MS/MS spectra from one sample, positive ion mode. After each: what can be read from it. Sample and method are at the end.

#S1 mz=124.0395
strong (>30%): 124.0395 [C6H6NO2+ (precursor)]
medium (5-30%): 80.0498 [C5H6N+ loss of CO2] 96.0445 [C5H6NO+ loss of CO]
weak (<5%): 79.0544 81.0576 81.0702 82.0654 96.0811 112.0394 118.9634
Assignment: Ion C6H6NO2+, likely [M+H]+ of C6H5NO2; structure open. Estimated probability 0.77. RT = 150 s

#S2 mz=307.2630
strong (>30%): 81.0701 [C6H9+] 95.0857 [C7H11+] 109.1013 [C8H13+] 123.1170 [C9H15+]
medium (5-30%): 79.0545 [C6H7+] 83.0859 [C6H11+] 93.0700 [C7H9+] 107.0856 [C8H11+] 121.1013 [C9H13+] 131.0857 [C10H11+] 133.1014 [C10H13+] 135.1169 [C10H15+] 137.1326 [C10H17+] 147.1171 [C11H15+] 149.1328 [C11H17+] 159.1171 [C12H15+] 161.1328 [C12H17+] 173.1328 187.1483 243.2109 [C18H27+ loss of C2H8O2] 261.2214 [C18H29O+ loss of C2H6O] 307.2631 [C20H35O2+ (precursor)]
Assignment: Ion C20H35O2+, likely [M+H]+ of C20H34O2; structure open. Estimated probability 0.97. RT = 150 s

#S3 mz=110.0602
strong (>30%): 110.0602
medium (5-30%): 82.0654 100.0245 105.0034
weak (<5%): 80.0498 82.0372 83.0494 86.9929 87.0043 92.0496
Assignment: Ion formula C6H8NO+; adduct and structure open. RT = 152 s

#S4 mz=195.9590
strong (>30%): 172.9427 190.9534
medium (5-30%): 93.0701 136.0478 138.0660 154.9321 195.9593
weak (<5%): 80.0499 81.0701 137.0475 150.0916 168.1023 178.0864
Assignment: Unknown. RT = 157 s

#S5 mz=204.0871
strong (>30%): 84.0446 [C4H6NO+] 126.0551 [C6H8NO2+ loss of C2H6O3] 138.0552 [C7H8NO2+ loss of CH6O3]
medium (5-30%): 85.0286 [C4H5O2+] 96.0445 [C5H6NO+] 97.0286 [C5H5O2+] 98.0603 [C5H8NO+] 114.0553 [C5H8NO2+ loss of C3H6O3] 122.0194 144.0658 [C6H10NO3+ loss of C2H4O2] 168.0659 [C8H10NO3+ loss of 2 H2O] 171.0266 181.0113 185.9281 204.0868 [C8H14NO5+ (precursor)]
weak (<5%): 81.0339 [C5H5O+] 84.9597 99.0444 103.0388 [C4H7O3+] 109.0289 110.0606 186.0766 [C8H12NO4+ loss of H2O]
Assignment: Likely N-acetylglucosamine, CC(=O)NC1C(O)OC(CO)C(O)C1O or a close isomer (C8H15NO6, [M+H-H2O]+). Likely class: Organooxygen compounds. Estimated probability 0.76. RT = 161 s.
Ranked candidates: N-acetylglucosamine, CC(=O)NC1C(O)OC(CO)C(O)C1O as [M+H-H2O]+, p=0.38 | N-Acetyl-D-Mannosamine, CC(=O)NC(C=O)C(O)C(O)C(O)CO as [M+H-H2O]+, p=0.08 | CC1=NC2C(O1)OC(CO)C(O)C2O as [M+H]+, p=0.05 | CC(=O)NC1C(O)C(O)OC(CO)C1O as [M+H-H2O]+, p=0.03 | something else, p=0.46

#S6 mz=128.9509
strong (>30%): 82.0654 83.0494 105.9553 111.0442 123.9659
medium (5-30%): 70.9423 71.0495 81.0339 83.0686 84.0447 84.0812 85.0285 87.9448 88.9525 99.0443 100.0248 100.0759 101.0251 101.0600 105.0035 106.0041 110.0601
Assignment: Unknown. RT = 161 s

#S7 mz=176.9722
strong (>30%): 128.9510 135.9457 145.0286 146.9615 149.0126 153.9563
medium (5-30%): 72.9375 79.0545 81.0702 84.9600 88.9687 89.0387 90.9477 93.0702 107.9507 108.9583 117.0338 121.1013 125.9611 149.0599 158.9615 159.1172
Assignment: Reads as iron adduct ion (FeC4H6N2ONa+). Estimated probability 0.93. RT = 162 s

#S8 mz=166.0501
strong (>30%): 166.0502 [C8H8NO3+ (precursor)]
medium (5-30%): 95.0493 [C6H7O+ loss of C2HNO2] 110.0602 [C6H8NO+ loss of C2O2] 120.0810 142.9671 151.0268 [C7H5NO3+•]
weak (<5%): 93.0700 107.0368 [C6H5NO+•] 108.0444 [C6H6NO+ loss of C2H2O2] 122.0602 [C7H8NO+ loss of CO2] 123.0443 [C7H7O2+ loss of HNCO] 124.0759 138.0551 [C7H8NO2+ loss of CO] 138.0914 141.0555 148.0762 161.0122
Assignment: Ion C8H8NO3+, likely [M+H]+ of C8H7NO3; structure open. Estimated probability 0.88. RT = 163 s.
Ranked candidates for C8H7NO3 [M+H]+: Coixol, COc1ccc2nc(O)oc2c1, p=0.46 | 5-methoxy-3H-1,3-benzoxazol-2-one, COc1ccc2oc(=O)[nH]c2c1, p=0.11 | something else, p=0.43

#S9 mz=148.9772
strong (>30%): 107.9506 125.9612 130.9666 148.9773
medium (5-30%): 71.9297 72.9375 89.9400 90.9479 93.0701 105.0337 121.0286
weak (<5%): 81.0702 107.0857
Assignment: Reads as iron adduct ion (FeC2H7NO3+). Estimated probability 0.97. RT = 163 s

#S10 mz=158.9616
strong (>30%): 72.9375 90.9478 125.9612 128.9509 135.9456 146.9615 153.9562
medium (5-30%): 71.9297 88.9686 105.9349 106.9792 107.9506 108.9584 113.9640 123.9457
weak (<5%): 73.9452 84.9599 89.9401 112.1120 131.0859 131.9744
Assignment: Reads as inorganic or metal-containing ion. Estimated probability 0.80. RT = 164 s

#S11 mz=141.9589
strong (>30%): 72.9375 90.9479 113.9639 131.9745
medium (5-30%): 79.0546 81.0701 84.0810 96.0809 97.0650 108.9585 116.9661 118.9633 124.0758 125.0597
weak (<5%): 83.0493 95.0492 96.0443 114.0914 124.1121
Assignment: Reads as inorganic or metal-containing ion. Estimated probability 0.80. RT = 166 s

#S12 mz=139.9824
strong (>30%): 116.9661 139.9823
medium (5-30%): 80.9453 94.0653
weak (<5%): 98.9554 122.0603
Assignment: Reads as inorganic or metal-containing ion. A better scan would help confirm this. Estimated probability 0.78. RT = 168 s

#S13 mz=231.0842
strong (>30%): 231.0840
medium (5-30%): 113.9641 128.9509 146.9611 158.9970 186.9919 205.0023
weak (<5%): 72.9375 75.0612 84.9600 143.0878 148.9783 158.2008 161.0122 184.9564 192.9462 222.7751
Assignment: Best ion formula, uncertain: C8H16NaO6+. Another ion of the same compound would help confirm this. RT = 168 s

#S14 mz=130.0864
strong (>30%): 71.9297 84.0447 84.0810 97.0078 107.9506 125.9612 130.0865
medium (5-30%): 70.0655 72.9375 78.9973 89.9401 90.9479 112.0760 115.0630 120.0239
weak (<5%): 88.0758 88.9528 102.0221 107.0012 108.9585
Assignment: Ion C6H12NO2+, likely [M+H]+ of C6H11NO2; structure open. Some main peaks are unassigned, so the spectrum may be mixed. RT = 170 s

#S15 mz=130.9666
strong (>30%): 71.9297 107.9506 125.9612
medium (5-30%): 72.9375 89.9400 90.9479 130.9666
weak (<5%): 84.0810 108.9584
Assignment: Reads as inorganic or metal-containing ion. Estimated probability 0.80. RT = 171 s

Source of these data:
Organism listed for the study: Solanum lycopersicum
Mass spectrometer: Q Exactive
Extract: methanol-water (1:1)
Method: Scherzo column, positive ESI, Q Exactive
Material: soil
Project: Tomato Endophyte Positive Mode
Keywords: Tomato, Endophyte
MassIVE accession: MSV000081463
